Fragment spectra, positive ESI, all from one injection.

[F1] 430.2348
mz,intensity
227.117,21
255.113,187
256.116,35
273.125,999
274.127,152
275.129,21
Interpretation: Likely formula C23H31N3O5 ([M+H]+, ion C23H32N3O5+). Eluted at 4.0 min.
Peaks:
- 255.113: C15H15N2O2+

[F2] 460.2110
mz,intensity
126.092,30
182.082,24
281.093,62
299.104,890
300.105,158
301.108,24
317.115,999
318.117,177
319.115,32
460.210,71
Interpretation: Best ion formula, uncertain: C23H30N3O7+. Eluted at 4.2 min.

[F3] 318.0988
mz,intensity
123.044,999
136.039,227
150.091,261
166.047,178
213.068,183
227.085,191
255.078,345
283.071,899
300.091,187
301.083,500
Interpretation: The ion is C16H16NO6+. This scan alone may not settle the call. Some main peaks are unassigned, so the spectrum may be mixed. Eluted at 4.2 min.

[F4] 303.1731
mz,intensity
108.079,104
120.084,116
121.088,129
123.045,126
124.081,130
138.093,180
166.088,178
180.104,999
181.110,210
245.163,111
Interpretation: Best ion formula, uncertain: C17H23N2O3+. This scan alone may not settle the call. Some main peaks are unassigned, so the spectrum may be mixed. Eluted at 5.1 min.

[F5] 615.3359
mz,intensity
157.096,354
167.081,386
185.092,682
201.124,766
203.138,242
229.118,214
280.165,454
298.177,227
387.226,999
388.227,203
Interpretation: Likely formula C27H46N6O10 ([M+H]+, ion C27H47N6O10+). Eluted at 4.0 min.
Peaks:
- 157.096: C7H13N2O2+
- 167.081: C8H11N2O2+
- 185.092: C8H13N2O3+
- 201.124: C9H17N2O3+
- 203.138: C9H19N2O3+
- 280.165: C14H22N3O3+

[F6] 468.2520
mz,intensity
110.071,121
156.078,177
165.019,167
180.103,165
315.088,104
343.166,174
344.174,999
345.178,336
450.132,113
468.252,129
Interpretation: Best ion formula, uncertain: C26H34N3O5+. This scan alone may not settle the call. Eluted at 5.0 min.
Peaks:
- 110.071: C5H8N3+
- 156.078: C6H10N3O2+
- 165.019: C8H5O4+
- 180.103: C10H14NO2+
- 468.252: C26H34N3O5+ (precursor)

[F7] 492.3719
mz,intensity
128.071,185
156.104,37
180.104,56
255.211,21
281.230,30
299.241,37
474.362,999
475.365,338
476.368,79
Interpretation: Likely formula C29H49NO5 ([M+H]+, ion C29H50NO5+). Eluted at 5.0 min.
Peaks:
- 128.071: C6H10NO2+
- 474.362: C29H48NO4+ (H2O lost)

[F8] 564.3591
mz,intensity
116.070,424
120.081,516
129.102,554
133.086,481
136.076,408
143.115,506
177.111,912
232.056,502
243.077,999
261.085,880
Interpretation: Best ion formula, uncertain: C24H54NO13+. This scan alone may not settle the call. Eluted at 4.0 min.
Peaks:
- 133.086: C6H13O3+
- 177.111: C8H17O4+

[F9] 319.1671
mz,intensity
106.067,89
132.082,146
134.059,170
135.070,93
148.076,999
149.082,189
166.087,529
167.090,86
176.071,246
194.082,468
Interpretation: Likely formula C17H22N2O4 ([M+H]+, ion C17H23N2O4+). Eluted at 4.9 min.
Peaks:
- 132.082: C9H10N+
- 134.059: C8H8NO+
- 148.076: C9H10NO+
- 166.087: C9H12NO2+
- 176.071: C10H10NO2+
- 194.082: C10H12NO3+

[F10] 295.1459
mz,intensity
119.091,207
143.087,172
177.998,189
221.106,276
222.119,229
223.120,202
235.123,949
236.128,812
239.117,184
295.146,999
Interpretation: Best ion formula, uncertain: C18H19N2O2+. This scan alone may not settle the call. Eluted at 4.9 min.

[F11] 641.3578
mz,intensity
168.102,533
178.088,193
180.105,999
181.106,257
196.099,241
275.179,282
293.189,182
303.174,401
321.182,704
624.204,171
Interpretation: Best ion formula, uncertain: C34H49N4O8+. Another ion of the same compound would help confirm this. Eluted at 5.1 min.
Peaks:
- 168.102: C9H14NO2+
- 178.088: C10H12NO2+
- 275.179: C21H23+
- 303.174: C22H23O+

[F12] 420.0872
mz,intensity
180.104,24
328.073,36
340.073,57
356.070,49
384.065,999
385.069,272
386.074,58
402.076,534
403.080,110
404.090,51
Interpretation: Best ion formula, uncertain: C21H14N3O7+. This scan alone may not settle the call. Eluted at 4.7 min.
Peaks:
- 402.076: C21H12N3O6+ (H2O lost)

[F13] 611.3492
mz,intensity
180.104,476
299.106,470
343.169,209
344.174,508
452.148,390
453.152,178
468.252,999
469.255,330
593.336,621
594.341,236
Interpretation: Likely formula C33H46N4O7 ([M+H]+, ion C33H47N4O7+). This scan alone may not settle the call. Eluted at 5.1 min.
Peaks:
- 180.104: C10H14NO2+
- 343.169: C24H23O2+
- 593.336: C33H45N4O6+ (H2O lost)

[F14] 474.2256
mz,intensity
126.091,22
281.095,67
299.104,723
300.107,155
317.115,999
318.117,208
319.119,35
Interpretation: Best ion formula, uncertain: C24H32N3O7+. Eluted at 4.2 min.

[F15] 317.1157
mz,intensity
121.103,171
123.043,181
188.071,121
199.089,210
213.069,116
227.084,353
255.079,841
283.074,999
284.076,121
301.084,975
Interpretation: Likely metal adduct ion. Eluted at 4.3 min.

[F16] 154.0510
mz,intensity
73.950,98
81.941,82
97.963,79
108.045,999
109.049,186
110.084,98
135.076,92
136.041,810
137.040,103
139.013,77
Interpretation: Likely formula C7H7NO3 ([M+H]+, ion C7H8NO3+). This scan alone may not settle the call. Eluted at 4.4 min.
Candidates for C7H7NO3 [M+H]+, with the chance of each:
- 3-Hydroxyanthranilic acid, Nc1c(O)cccc1C(=O)O, p=0.11
- none of these, p=0.89
Peaks:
- 108.045: C6H6NO+ (CH2O2 lost)
- 136.041: C7H6NO2+ (H2O lost)

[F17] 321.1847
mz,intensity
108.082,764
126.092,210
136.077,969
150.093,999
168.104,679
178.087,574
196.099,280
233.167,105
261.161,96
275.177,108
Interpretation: Likely formula C17H24N2O4 ([M+H]+, ion C17H25N2O4+). This scan alone may not settle the call. Eluted at 5.1 min.
Peaks:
- 108.082: C7H10N+
- 126.092: C7H12NO+
- 136.077: C8H10NO+
- 150.093: C9H12NO+
- 178.087: C10H12NO2+
- 233.167: C14H21N2O+ (C3H4O3 lost)
- 261.161: C15H21N2O2+ (C2H4O2 lost)
- 275.177: C16H23N2O2+ (CH2O2 lost)

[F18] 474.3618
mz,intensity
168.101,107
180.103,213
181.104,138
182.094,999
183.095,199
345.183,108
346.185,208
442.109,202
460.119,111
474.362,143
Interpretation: Best ion formula, uncertain: C29H48NO4+. Another ion of the same compound would help confirm this. Eluted at 5.0 min.
Peaks:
- 168.101: C9H14NO2+
- 180.103: C10H14NO2+
- 474.362: C29H48NO4+ (precursor)

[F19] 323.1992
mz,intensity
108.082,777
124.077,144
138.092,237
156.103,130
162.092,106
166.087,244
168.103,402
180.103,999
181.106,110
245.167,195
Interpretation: Best ion formula, uncertain: C17H27N2O4+. Eluted at 4.7 min.
Peaks:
- 108.082: C7H10N+
- 124.077: C7H10NO+
- 138.092: C8H12NO+
- 156.103: C8H14NO2+
- 162.092: C10H12NO+
- 166.087: C9H12NO2+
- 168.103: C9H14NO2+
- 180.103: C10H14NO2+
- 245.167: C15H21N2O+ (C2H6O3 lost)

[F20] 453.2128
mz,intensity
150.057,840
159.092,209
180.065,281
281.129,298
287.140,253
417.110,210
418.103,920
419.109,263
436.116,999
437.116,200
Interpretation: Best ion formula, uncertain: C24H29N4O5+. This scan alone may not settle the call. Eluted at 4.2 min.

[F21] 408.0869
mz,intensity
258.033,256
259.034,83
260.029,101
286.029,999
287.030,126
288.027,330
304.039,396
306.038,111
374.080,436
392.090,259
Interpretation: Likely formula C19H18ClNO7 ([M+H]+, ion C19H19ClNO7+). This scan alone may not settle the call. Eluted at 4.9 min.
Candidates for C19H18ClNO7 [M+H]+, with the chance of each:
- CCOC(=O)c1c(COCC(=O)O)nc(C)c(C(=O)O)c1-c1ccccc1Cl, p=0.36
- none of these, p=0.64
Peaks:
- 258.033: C14H9ClNO2+
- 260.029: C10H11ClNO5+
- 286.029: C15H9ClNO3+
- 288.027: C11H11ClNO6+
- 304.039: C15H11ClNO4+
- 306.038: C11H13ClNO7+

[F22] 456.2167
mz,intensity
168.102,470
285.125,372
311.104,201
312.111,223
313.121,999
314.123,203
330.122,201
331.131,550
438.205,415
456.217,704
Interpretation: Likely formula C24H29N3O6 ([M+H]+, ion C24H30N3O6+). This scan alone may not settle the call. Eluted at 4.9 min.
Peaks:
- 168.102: C9H14NO2+
- 438.205: C24H28N3O5+ (H2O lost)
- 456.217: C24H30N3O6+ (precursor)

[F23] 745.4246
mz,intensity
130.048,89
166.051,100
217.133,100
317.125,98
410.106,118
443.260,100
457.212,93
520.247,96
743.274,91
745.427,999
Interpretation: Best ion formula, uncertain: C32H66NaO17+. This scan alone may not settle the call. Eluted at 4.4 min.

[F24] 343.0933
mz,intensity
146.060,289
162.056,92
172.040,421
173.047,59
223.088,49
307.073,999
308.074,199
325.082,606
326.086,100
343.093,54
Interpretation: Likely formula C17H14N2O6 ([M+H]+, ion C17H15N2O6+). This scan alone may not settle the call. Eluted at 4.1 min.
Peaks:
- 146.060: C9H8NO+
- 162.056: C9H8NO2+
- 172.040: C10H6NO2+
- 223.088: C14H11N2O+
- 307.073: C17H11N2O4+ (2 H2O lost)
- 325.082: C17H13N2O5+ (H2O lost)
- 343.093: C17H15N2O6+ (precursor)

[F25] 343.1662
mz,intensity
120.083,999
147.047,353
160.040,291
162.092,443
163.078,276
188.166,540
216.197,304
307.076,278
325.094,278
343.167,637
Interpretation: Best ion formula, uncertain: C17H24N2NaO4+. Another ion of the same compound would help confirm this. Eluted at 5.1 min.

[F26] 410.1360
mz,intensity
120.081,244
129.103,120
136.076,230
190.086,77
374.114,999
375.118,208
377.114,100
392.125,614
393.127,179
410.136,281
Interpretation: Best ion formula, uncertain: C21H20N3O6+. Eluted at 4.1 min.
Peaks:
- 120.081: C8H10N+
- 136.076: C8H10NO+
- 190.086: C11H12NO2+
- 374.114: C21H16N3O4+ (2 H2O lost)
- 392.125: C21H18N3O5+ (H2O lost)
- 410.136: C21H20N3O6+ (precursor)

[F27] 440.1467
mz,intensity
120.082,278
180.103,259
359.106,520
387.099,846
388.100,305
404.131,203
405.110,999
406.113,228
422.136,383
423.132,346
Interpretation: Likely formula C22H21N3O7 ([M+H]+, ion C22H22N3O7+). Eluted at 4.2 min.
Peaks:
- 120.082: C8H10N+
- 180.103: C10H14NO2+
- 359.106: C21H15N2O4+ (CH7NO3 lost)
- 387.099: C22H15N2O5+ (2 H2O + NH3 lost)
- 405.110: C22H17N2O6+ (H2O + NH3 lost)
- 422.136: C22H20N3O6+ (H2O lost)

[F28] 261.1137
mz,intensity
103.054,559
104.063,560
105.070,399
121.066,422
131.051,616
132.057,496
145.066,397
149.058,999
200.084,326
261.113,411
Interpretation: Best ion formula, uncertain: C15H17O4+. This scan alone may not settle the call. Eluted at 5.3 min.
Peaks:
- 103.054: C8H7+
- 105.070: C8H9+
- 121.066: C8H9O+
- 131.051: C9H7O+
- 145.066: C10H9O+
- 149.058: C9H9O2+
- 261.113: C15H17O4+ (precursor)

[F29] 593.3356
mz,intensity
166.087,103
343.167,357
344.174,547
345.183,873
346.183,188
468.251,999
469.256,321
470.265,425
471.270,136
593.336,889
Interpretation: Best ion formula, uncertain: C33H45N4O6+. This scan alone may not settle the call. Eluted at 5.3 min.
Peaks:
- 166.087: C9H12NO2+
- 344.174: C22H22N3O+
- 593.336: C33H45N4O6+ (precursor)

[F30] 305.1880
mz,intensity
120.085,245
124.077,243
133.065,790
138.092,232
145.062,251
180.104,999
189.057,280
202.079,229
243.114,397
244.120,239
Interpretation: Best ion formula, uncertain: C17H25N2O3+. This scan alone may not settle the call. Eluted at 4.4 min.
Peaks:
- 124.077: C7H10NO+
- 133.065: C9H9O+
- 138.092: C8H12NO+
- 145.062: C5H9N2O3+
- 180.104: C10H14NO2+
- 189.057: C11H9O3+
- 243.114: C14H15N2O2+ (C3H10O lost)

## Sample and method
Organism or sample type: Homo sapiens
Mass spectrometer: maXis
Study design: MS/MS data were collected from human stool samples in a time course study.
Material: stool
Method: maXis instrument, MS/MS
Project: Human Stool Study from Human Stool
Keywords: Human, Time Course, Stool
